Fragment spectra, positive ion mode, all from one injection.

{"spectrumId": "F1", "selectedIonMz": 900.5590, "chargeState": "1+", "peaks": {"186.779": 124,"192.896": 103,"656.557": 125,"661.135": 115,"676.702": 99,"680.728": 115,"737.538": [1000, "C46H73O7+"],"738.536": 418}}
Annotation: Probably PI 38:6, C47H79O13P, as [M+NH4]+. Another ion of the same compound would help confirm this. Estimated probability 0.84. RT 2592 s.

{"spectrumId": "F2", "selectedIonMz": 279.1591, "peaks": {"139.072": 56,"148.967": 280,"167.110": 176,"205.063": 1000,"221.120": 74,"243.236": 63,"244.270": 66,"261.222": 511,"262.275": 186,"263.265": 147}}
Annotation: The ion is C16H23O4+. A better scan would help confirm this. Much of the strong signal is not assigned to this ion. RT 2553 s.

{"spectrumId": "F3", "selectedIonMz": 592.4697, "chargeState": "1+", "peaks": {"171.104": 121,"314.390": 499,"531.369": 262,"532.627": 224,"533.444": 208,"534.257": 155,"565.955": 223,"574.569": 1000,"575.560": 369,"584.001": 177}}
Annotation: The ion is C32H67NO6P+. A better scan would help confirm this. Much of the strong signal is not assigned to this ion. RT 2579 s.

{"spectrumId": "F4", "selectedIonMz": 282.2792, "chargeState": "1+", "peaks": {"95.085": [79, "C7H11+"],"97.101": [130, "C7H13+"],"111.117": [97, "C8H15+"],"114.091": [109, "C6H12NO+"],"128.107": [87, "C7H14NO+"],"135.117": [119, "C10H15+"],"149.133": [106, "C11H17+"],"247.243": [346, "C18H31+ (H2O + NH3 lost)"],"265.253": [311, "C18H33O+ (NH3 lost)"],"282.280": [1000, "C18H36NO+ (precursor)"]}}
Annotation: A weak lead: FA 18:1 amide, C18H35NO, [M+H]+. Estimated probability 0.61. RT 2635 s.

{"spectrumId": "F5", "selectedIonMz": 280.2636, "peaks": {"95.085": [301, "C7H11+"],"109.101": [275, "C8H13+"],"123.117": [205, "C9H15+"],"133.101": [143, "C10H13+"],"147.117": [152, "C11H15+"],"149.133": [180, "C11H17+"],"163.148": [145, "C12H19+"],"245.227": [876, "C18H29+ (H2O + NH3 lost)"],"263.237": [1000, "C18H31O+ (NH3 lost)"],"280.264": [831, "C18H34NO+ (precursor)"]}}
Annotation: Likely formula C18H33NO ([M+H]+, ion C18H34NO+). Class: Fatty Acyls. Estimated probability 0.88. RT 2614 s.

{"spectrumId": "F6", "selectedIonMz": 822.5023, "chargeState": "1+", "peaks": {"270.235": 38,"325.140": 65,"368.171": [275, "C18H26NO7+"],"382.140": [110, "C22H22O6+•"],"386.194": [200, "C19H30O8+•"],"586.387": [1000, "C35H54O7+•"],"588.421": 40,"604.396": [509, "C35H56O8+•"],"765.580": 49,"766.537": 345}}
Annotation: Best ion formula, uncertain: C44H72NO13+. A better scan would help confirm this. Estimated probability 0.63. RT 2558 s.

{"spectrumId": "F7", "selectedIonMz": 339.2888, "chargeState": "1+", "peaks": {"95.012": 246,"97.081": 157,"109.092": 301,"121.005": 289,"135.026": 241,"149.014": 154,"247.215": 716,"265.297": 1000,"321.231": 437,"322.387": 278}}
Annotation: Best ion formula, uncertain: C21H39O3+. A better scan would help confirm this. RT 2622 s.

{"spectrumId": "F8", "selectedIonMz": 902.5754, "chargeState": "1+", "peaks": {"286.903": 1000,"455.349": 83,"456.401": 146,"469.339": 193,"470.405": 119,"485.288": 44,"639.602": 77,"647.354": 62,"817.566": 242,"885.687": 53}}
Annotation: Best ion formula, uncertain: C47H85NO13P+. Another ion of the same compound would help confirm this. Much of the strong signal is not assigned to this ion. RT 2663 s.

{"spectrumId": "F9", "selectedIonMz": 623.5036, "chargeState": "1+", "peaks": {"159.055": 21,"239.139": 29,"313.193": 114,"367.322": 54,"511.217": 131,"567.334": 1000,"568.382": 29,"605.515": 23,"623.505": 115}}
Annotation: Best ion formula, uncertain: C41H67O4+. A better scan would help confirm this. Much of the strong signal is not assigned to this ion. RT 2588 s.

{"spectrumId": "F10", "selectedIonMz": 280.2634, "peaks": {"95.085": [348, "C7H11+"],"97.101": [147, "C7H13+"],"109.101": [300, "C8H13+"],"121.101": [155, "C9H13+"],"123.117": [162, "C9H15+"],"147.117": [166, "C11H15+"],"149.133": [161, "C11H17+"],"245.227": [856, "C18H29+ (H2O + NH3 lost)"],"263.237": [1000, "C18H31O+ (NH3 lost)"],"280.264": [780, "C18H34NO+ (precursor)"]}}
Annotation: Likely formula C18H33NO ([M+H]+, ion C18H34NO+). Class: Fatty Acyls. Estimated probability 0.87. RT 2683 s.

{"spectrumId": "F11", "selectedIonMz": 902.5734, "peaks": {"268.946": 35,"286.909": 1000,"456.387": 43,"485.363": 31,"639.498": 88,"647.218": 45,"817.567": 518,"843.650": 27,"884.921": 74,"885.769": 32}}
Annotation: Best ion formula, uncertain: C47H85NO13P+. Another ion of the same compound would help confirm this. RT 2601 s.

{"spectrumId": "F12", "selectedIonMz": 465.4293, "chargeState": "1+", "peaks": {"95.085": [425, "C7H11+"],"97.101": [1000, "C7H13+"],"109.101": [418, "C8H13+"],"111.117": [757, "C8H15+"],"123.117": [307, "C9H15+"],"125.132": [291, "C9H17+"],"365.378": [478, "C25H49O+"],"375.362": [940, "C26H47O+ (C4H10O2 lost)"],"393.373": [611, "C26H49O2+ (C4H8O lost)"],"465.431": [289, "C30H57O3+ (precursor)"]}}
Annotation: Best ion formula, uncertain: C30H57O3+. Estimated probability 0.58. RT 2684 s.

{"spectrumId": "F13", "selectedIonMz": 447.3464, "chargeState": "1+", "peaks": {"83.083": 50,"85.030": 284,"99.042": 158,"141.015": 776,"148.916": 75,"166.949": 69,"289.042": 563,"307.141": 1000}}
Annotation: Best ion formula, uncertain: C28H47O4+. A better scan would help confirm this. Much of the strong signal is not assigned to this ion. RT 2662 s.

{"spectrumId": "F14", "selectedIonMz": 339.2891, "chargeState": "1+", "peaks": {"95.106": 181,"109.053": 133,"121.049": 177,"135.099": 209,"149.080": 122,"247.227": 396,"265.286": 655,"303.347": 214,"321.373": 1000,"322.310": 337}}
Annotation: The ion is C21H39O3+. A better scan would help confirm this. RT 2561 s.

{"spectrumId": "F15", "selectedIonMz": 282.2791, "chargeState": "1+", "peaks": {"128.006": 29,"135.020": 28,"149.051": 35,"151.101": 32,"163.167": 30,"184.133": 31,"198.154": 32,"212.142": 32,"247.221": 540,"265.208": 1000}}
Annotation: Best ion formula, uncertain: C18H36NO+. A better scan would help confirm this. Much of the strong signal is not assigned to this ion. RT 2575 s.

{"spectrumId": "F16", "selectedIonMz": 907.5272, "peaks": {"282.929": 258,"625.487": [122, "C33H69O10+"],"646.548": 57,"647.539": 1000,"665.636": 49}}
Annotation: Best ion formula, uncertain: C47H81NaO13P+. A better scan would help confirm this. Estimated probability 0.60. RT 2606 s.

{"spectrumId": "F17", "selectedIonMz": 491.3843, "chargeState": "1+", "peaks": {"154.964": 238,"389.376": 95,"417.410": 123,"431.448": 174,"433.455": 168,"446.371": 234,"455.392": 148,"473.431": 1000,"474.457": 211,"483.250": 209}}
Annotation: Best ion formula, uncertain: C29H51N2O4+. A better scan would help confirm this. Much of the strong signal is not assigned to this ion. RT 2567 s.

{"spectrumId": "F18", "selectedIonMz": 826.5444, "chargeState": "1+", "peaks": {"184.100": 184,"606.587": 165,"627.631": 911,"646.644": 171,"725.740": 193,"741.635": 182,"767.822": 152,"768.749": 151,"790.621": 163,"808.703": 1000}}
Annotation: Best ion formula, uncertain: C41H81NO13P+. Another ion of the same compound would help confirm this. Much of the strong signal is not assigned to this ion. RT 2572 s.

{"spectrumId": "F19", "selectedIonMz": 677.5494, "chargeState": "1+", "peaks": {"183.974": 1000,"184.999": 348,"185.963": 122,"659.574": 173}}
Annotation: Reads as inorganic or metal-containing ion. Estimated probability 0.65. RT 2672 s.

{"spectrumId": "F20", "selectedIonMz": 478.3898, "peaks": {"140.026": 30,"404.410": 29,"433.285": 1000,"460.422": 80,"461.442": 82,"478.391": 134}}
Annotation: Best ion formula, uncertain: C29H52NO4+. A better scan would help confirm this. Much of the strong signal is not assigned to this ion. RT 2613 s.

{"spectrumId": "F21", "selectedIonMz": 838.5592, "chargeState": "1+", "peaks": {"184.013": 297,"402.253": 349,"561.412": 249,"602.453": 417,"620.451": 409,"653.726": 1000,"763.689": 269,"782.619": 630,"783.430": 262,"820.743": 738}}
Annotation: Best ion formula, uncertain: C46H81NO10P+. A better scan would help confirm this. RT 2573 s.

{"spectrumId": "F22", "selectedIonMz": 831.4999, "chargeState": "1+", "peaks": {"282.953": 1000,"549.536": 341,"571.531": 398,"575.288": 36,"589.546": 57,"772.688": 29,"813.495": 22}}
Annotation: The ion is C41H77NaO13P+. A better scan would help confirm this. RT 2571 s.

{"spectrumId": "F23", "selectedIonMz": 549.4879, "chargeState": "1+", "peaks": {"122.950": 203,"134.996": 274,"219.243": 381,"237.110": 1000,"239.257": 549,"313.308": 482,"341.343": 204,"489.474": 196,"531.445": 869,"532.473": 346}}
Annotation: The ion is C35H65O4+. A better scan would help confirm this. RT 2611 s.

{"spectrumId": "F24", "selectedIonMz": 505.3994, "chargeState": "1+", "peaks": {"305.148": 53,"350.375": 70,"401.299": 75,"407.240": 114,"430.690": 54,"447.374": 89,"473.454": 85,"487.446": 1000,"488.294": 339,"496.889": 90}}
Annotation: The ion is C30H53N2O4+. A better scan would help confirm this. RT 2619 s.

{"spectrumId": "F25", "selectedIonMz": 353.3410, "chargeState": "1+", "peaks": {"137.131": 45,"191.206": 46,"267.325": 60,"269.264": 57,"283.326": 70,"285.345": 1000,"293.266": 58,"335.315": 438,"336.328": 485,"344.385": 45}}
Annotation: The ion is C23H45O2+. A better scan would help confirm this. Much of the strong signal is not assigned to this ion. RT 2623 s.

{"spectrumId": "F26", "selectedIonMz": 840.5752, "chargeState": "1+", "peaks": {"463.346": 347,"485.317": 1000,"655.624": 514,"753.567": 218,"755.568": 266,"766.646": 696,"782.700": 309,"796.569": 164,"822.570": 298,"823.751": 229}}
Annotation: Best ion formula, uncertain: C46H83NO10P+. RT 2650 s.

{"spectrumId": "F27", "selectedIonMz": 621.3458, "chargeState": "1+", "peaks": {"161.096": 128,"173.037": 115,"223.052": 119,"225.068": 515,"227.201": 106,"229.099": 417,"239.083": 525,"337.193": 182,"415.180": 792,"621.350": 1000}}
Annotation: Ranked ion formulas (unconfirmed): C34H55O6P2+ (score 0.54, explains 89%). If right, neutral C34H54O6P2, [M+H]+. If C34H55O6P2+: assigned ions: 415.180 C20H33O5P2+, 337.193 C19H30O3P+, 239.083 C12H16O3P+, 229.099 C11H18O3P+, 227.201 C14H27O2+, 225.068 C11H14O3P+, 223.052 C11H12O3P+, 173.037 C7H10O3P+, 161.096 C11H13O+. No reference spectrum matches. RT 2640 s.

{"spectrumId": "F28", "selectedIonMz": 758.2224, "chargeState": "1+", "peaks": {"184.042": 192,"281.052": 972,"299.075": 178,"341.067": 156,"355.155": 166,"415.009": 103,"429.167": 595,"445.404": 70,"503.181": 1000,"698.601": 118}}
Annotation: Reads as siloxane background ion. A better scan would help confirm this. Estimated probability 0.93. RT 2581 s.

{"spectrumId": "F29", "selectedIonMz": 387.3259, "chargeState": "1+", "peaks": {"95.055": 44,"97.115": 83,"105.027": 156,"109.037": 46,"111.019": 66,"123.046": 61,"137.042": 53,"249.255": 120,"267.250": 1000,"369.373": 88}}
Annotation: The ion is C26H43O2+. A better scan would help confirm this. Much of the strong signal is not assigned to this ion. RT 2631 s.

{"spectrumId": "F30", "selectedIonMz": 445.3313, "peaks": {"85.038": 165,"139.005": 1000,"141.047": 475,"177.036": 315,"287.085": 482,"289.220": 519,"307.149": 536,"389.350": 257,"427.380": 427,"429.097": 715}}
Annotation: Best ion formula, uncertain: C28H45O4+. A better scan would help confirm this. Much of the strong signal is not assigned to this ion. RT 2648 s.

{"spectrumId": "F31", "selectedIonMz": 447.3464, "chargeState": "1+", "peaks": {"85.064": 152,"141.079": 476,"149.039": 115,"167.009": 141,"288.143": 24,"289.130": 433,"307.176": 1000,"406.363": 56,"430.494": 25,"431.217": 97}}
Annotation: Best ion formula, uncertain: C28H47O4+. Much of the strong signal is not assigned to this ion. RT 2602 s.

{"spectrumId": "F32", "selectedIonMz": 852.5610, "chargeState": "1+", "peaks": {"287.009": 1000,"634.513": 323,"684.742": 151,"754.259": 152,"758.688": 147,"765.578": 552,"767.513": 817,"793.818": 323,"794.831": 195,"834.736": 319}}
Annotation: Best ion formula, uncertain: C43H83NO13P+. Another ion of the same compound would help confirm this. RT 2634 s.

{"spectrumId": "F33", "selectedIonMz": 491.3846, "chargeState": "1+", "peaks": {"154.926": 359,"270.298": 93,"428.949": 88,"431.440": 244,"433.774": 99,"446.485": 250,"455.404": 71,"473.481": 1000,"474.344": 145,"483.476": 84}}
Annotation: Best ion formula, uncertain: C29H51N2O4+. A better scan would help confirm this. Much of the strong signal is not assigned to this ion. RT 2628 s.

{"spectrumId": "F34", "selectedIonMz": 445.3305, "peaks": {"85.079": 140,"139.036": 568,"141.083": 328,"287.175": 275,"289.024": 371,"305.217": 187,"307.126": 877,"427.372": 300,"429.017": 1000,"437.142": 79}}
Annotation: Best ion formula, uncertain: C28H45O4+. A better scan would help confirm this. Much of the strong signal is not assigned to this ion. RT 2590 s.

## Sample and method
Species: Homo sapiens
Instrument: LTQ Orbitrap Velos
Method: lipidomics, positive mode
Treatment: icMERS-CoV infection
Time: 12 hours
Material: Calu-3 2B4 cells
Title: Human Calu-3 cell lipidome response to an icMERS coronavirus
